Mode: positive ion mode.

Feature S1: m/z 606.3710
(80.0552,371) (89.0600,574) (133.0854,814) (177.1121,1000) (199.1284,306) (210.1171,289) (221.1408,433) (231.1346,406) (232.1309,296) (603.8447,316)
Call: By mass alone: 89.0600 C4H9O2+. Possible markers: 89.0600 (polyethylene glycol unit). RT 4.0 min.

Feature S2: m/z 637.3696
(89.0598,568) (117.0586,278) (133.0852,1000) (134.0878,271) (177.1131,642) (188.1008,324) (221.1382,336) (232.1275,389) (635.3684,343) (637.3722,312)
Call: By mass alone: 89.0598 C4H9O2+. Possible markers: 89.0598 (polyethylene glycol unit). RT 3.5 min.

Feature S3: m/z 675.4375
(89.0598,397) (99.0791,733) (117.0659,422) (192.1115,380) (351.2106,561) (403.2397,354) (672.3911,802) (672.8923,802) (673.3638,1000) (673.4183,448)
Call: By mass alone: 117.0659 C4H9N2O2+, 89.0598 C4H9O2+. Possible markers: 89.0598 (polyethylene glycol unit). RT 4.3 min.

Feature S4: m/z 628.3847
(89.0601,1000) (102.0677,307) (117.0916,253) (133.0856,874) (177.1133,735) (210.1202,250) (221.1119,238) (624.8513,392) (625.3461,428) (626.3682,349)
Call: By mass alone: 117.0916 C6H13O2+, 89.0601 C4H9O2+. Possible markers: 89.0601 (polyethylene glycol unit). RT 4.1 min.

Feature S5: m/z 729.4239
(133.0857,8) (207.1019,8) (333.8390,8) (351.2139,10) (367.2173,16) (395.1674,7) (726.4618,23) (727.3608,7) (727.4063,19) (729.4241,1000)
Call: Unassigned. RT 3.2 min.

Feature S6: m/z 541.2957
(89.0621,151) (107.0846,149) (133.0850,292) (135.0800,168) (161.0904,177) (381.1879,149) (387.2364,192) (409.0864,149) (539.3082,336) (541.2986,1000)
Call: No confident match or formula. RT 4.5 min.

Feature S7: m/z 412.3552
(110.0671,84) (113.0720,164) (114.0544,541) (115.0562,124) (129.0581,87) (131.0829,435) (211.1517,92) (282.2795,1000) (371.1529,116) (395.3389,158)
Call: By mass alone: 114.0544 C5H8NO2+. RT 5.8 min.

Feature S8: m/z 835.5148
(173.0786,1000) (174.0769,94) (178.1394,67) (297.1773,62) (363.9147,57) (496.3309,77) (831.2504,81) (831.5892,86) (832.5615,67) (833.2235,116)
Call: Not annotated. RT 10.1 min.

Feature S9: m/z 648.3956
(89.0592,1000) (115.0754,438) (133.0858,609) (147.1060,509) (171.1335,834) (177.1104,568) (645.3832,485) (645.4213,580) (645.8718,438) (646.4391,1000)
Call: Best ion formula, uncertain: C32H58NO12+. RT 4.8 min.

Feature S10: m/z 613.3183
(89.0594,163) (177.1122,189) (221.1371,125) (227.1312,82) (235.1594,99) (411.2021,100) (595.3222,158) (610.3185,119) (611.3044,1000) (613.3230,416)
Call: By mass alone: 89.0594 C4H9O2+. Possible markers: 89.0594 (polyethylene glycol unit). RT 4.5 min.

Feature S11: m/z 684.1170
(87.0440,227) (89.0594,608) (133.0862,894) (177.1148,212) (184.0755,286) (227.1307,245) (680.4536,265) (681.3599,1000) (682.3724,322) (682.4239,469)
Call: By mass alone: 89.0594 C4H9O2+, 87.0440 C4H7O2+. Possible markers: 89.0594 (polyethylene glycol unit). RT 5.2 min.

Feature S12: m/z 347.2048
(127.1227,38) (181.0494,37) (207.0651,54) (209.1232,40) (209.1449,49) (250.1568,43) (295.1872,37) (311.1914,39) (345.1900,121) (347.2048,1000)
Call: By mass alone: 127.1227 C7H15N2+. RT 2.7 min.

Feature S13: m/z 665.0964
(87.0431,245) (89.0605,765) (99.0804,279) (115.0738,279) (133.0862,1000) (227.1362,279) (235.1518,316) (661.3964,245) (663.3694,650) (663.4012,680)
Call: By mass alone: 99.0804 C6H11O+. RT 5.1 min.
